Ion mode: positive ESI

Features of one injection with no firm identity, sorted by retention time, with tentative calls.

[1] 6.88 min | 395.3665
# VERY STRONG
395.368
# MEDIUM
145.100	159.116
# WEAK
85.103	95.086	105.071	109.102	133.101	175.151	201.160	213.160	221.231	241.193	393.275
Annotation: Tentative composition C29H47+.

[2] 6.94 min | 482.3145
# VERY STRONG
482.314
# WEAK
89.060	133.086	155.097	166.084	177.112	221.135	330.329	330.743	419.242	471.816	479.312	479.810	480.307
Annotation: Small ions: 133.086 C6H13O3+, 89.060 C4H9O2+.

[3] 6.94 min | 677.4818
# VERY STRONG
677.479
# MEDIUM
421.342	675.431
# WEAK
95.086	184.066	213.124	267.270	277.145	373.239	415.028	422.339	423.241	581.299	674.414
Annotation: Tentative composition C34H70NaO11+. This ion alone may not settle the call.

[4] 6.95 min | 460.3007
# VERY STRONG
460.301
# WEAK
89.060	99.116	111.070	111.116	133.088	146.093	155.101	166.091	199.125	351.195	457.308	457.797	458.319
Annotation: Small ions: 111.116 C8H15+, 99.116 C7H15+, 89.060 C4H9O2+.

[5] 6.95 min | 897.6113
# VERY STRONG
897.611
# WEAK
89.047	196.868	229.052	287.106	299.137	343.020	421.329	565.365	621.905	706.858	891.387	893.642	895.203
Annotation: Tentative composition C44H90NaO16+. This ion alone may not settle the call.

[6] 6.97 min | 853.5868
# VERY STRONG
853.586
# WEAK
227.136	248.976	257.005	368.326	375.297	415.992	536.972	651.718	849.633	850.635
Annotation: Tentative composition C42H86NaO15+. This ion alone may not settle the call.

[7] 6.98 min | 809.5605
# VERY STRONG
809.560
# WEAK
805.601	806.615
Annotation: Tentative composition C40H82NaO14+. This ion alone may not settle the call.

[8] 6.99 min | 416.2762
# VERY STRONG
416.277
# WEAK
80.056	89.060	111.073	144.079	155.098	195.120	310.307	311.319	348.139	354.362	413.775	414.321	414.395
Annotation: Small ions: 89.060 C4H9O2+.

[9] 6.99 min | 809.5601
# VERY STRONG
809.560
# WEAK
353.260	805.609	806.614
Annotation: Tentative composition C40H82NaO14+. This ion alone may not settle the call.

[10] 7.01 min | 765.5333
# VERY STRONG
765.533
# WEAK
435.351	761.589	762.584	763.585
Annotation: Tentative composition C38H78NaO13+. This ion alone may not settle the call.

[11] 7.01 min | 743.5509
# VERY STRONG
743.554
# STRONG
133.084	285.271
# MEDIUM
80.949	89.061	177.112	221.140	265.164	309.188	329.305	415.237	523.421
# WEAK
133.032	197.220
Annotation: Tentative composition C38H79O13+. This scan alone may not settle the call.

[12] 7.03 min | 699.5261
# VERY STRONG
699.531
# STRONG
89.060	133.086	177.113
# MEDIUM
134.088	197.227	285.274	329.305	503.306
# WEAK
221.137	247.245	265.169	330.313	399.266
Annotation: Small ions: 133.086 C6H13O3+, 89.060 C4H9O2+.

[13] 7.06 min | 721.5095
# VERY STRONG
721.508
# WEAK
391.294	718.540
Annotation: Tentative composition C36H74NaO12+. This ion alone may not settle the call.

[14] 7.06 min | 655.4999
# VERY STRONG
655.501 [C34H71O11+ precursor]
# STRONG
89.061	133.086 [C6H13O3+]
# MEDIUM
177.111 [C8H17O4+]	221.137 [C10H21O5+]	265.163 [C12H25O6+]	285.280	329.302
# WEAK
113.131	117.090 [C6H13O2+]	184.067	459.280 [C20H43O11+]	567.450	613.402
Annotation: Tentative composition C34H71O11+. This scan alone may not settle the call. Estimated probability 0.73.
Chance of each structure for C34H70O11 [M+H]+: CCCCCCCCCCCCCCOCCOCCOCCOCCOCCOCCOCCOCCOCCOCCO, p=0.24 | other, p=0.76

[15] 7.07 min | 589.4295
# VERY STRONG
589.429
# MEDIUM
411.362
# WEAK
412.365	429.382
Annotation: Tentative composition C30H62NaO9+. This ion alone may not settle the call.

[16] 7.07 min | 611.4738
# VERY STRONG
611.472 [C32H67O10+ precursor]
# STRONG
89.060 [C4H9O2+]	133.087 [C6H13O3+]	177.112 [C8H17O4+]
# MEDIUM
111.118	134.091	221.137	265.161	283.180	285.277 [C18H37O2+]	329.303	415.255	416.258
# WEAK
178.110
Annotation: Likely formula C32H66O10 ([M+H]+, ion C32H67O10+). Likely class: Organooxygen compounds. This scan alone may not settle the call. Estimated probability 0.77.
Chance of each structure for C32H66O10 [M+H]+: CCCCCCCCCCCCCCOCCOCCOCCOCCOCCOCCOCCOCCOCCO, p=0.28 | CC(C)(C)OCCCCCCCCCCCCOCCOCCOCCOCCOCCOCCOCCOCCO, p=0.06 | CCCCCCCCCCCCOCCCCOCCOCCOCCOCCOCCOCCOCCOCCO, p=0.04 | CCCCCCCCCCCCOCCC(C)OCCOCCOCCOCCOCCOCCOCCOCCO, p=0.04 | other, p=0.58

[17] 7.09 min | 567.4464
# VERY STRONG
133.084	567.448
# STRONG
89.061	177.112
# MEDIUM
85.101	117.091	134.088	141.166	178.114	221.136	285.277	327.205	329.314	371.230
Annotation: Tentative composition C30H63O9+. This scan alone may not settle the call.

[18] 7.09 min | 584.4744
# VERY STRONG
584.473 [C30H66NO9+ precursor]
# STRONG
567.445 [C30H63O9+]
# MEDIUM
89.060 [C4H9O2+]	133.085 [C6H13O3+]	568.449
# WEAK
107.051	177.113	241.250	285.283	329.305	340.225	468.443	524.420	569.449
Annotation: Tentative composition C30H66NO9+. This scan alone may not settle the call. Estimated probability 0.73.
Chance of each structure for C30H62O9 [M+NH4]+: CCCCCCCCCCCCCCOCCOCCOCCOCCOCCOCCOCCOCCO, p=0.30 | other, p=0.70

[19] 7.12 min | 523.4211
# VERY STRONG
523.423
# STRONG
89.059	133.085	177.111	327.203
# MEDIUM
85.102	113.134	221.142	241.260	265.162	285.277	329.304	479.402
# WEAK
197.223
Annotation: Tentative composition C28H59O8+. This scan alone may not settle the call.

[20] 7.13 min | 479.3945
# VERY STRONG
89.060	133.085	479.393 [C26H55O7+ precursor]
# STRONG
177.113	283.174 [C12H27O7+]
# MEDIUM
85.102	111.118	127.146	141.164 [C10H21+]	195.125	197.224	221.135	285.281	418.340
Annotation: Likely formula C26H54O7 ([M+H]+, ion C26H55O7+). This scan alone may not settle the call. Estimated probability 0.75.
Chance of each structure for C26H54O7 [M+H]+: 3,6,9,12,15,18-Hexaoxadotriacontan-1-ol, CCCCCCCCCCCCCCOCCOCCOCCOCCOCCOCCO, p=0.18 | CCCCCCCCCCOCCOCCOCCOCCOCCOCCCCCCO, p=0.03 | other, p=0.79

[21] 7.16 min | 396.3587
# VERY STRONG
113.070 [C5H9N2O+]	396.359 [C23H46N3O2+ precursor]
# STRONG
130.097 [C5H12N3O+]
# WEAK
112.085	114.076	129.065 [C5H9N2O2+]	131.096	310.316
Annotation: Likely formula C23H45N3O2 ([M+H]+, ion C23H46N3O2+). Estimated probability 0.90.
Chance of each structure for C23H45N3O2 [M+H]+: CCCCCCCCCCCCCCCCCC(=O)NCCN1CCNC1=O (in silico), p=0.20 | other, p=0.80

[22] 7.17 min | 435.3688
# VERY STRONG
133.086	435.368 [C24H51O6+ precursor]
# STRONG
89.059	239.148 [C10H23O6+]
# MEDIUM
85.101 [C6H13+]	134.091	141.163 [C10H21+]	151.096 [C6H15O4+]	177.114	197.222	240.160	285.275
# WEAK
91.075 [C4H11O2+]	142.167
Annotation: Likely formula C24H50O6 ([M+H]+, ion C24H51O6+). This scan alone may not settle the call. Estimated probability 0.73.
Chance of each structure for C24H50O6 [M+H]+: CCCCCCCCCCCCCCOCCOCCOCCOCCOCCO, p=0.34 | CCCCCCCCOCCOCCOCCOCCOCCOCCCCCC, p=0.17 | CCCCCCCCCCOCCOCCOCCOCCOCCOCCCC, p=0.04 | CCCCCCCOCCOCCOCCOCCOCCOCCCCCCC, p=0.04 | other, p=0.41

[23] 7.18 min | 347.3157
# VERY STRONG
89.060	151.094
# STRONG
133.085	347.320
# MEDIUM
85.105	99.114	107.070 [C4H11O3+]	141.161
# WEAK
97.094	124.085	125.126	237.115	285.278 [C18H37O2+]	302.180
Annotation: Likely formula C20H42O4 ([M+H]+, ion C20H43O4+). This scan alone may not settle the call. Estimated probability 0.85.
Chance of each structure for C20H42O4 [M+H]+: 2-[2-(2-tetradecoxyethoxy)ethoxy]ethanol, CCCCCCCCCCCCCCOCCOCCOCCO, p=0.34 | 2-[2-(2-tetradecan-5-yloxyethoxy)ethoxy]ethanol, CCCCCCCCCC(CCCC)OCCOCCOCCO, p=0.03 | other, p=0.63

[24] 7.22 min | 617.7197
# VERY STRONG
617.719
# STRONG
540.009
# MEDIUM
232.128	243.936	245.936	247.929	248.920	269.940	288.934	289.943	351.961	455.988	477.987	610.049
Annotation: Reads as inorganic or metal-containing ion. Estimated probability 0.80.

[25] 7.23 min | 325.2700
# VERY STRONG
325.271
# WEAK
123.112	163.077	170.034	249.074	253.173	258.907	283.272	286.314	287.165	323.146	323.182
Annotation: Tentative composition C18H38NaO3+. This ion alone may not settle the call.

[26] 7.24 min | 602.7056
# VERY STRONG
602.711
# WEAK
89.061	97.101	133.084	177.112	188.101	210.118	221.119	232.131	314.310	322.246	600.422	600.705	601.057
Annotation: Small ions: 97.101 C7H13+.

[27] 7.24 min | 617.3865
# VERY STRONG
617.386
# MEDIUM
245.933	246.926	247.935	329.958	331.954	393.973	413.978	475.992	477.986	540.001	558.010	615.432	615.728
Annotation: Tentative composition C30H58NaO11+. The call may need more than this one scan. Much of the strong signal is not assigned to this ion.

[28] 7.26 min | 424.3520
# VERY STRONG
158.091 [C6H12N3O2+]	424.353 [C24H46N3O3+ precursor]
# STRONG
130.098 [C5H12N3O+]	141.064
# MEDIUM
113.069	140.085	165.163 [C12H21+]
# WEAK
115.070	123.117 [C9H15+]	142.065	149.128 [C6H17N2O2+]	166.166	199.144 [C10H19N2O2+]	222.236
Annotation: Ion formula C24H46N3O3+; adduct and structure open. This scan alone may not settle the call. Estimated probability 0.91.

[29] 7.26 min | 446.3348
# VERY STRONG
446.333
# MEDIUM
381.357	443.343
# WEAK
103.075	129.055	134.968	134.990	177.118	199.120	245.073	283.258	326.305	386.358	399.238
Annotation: Tentative composition C24H45N3NaO3+. This ion alone may not settle the call.
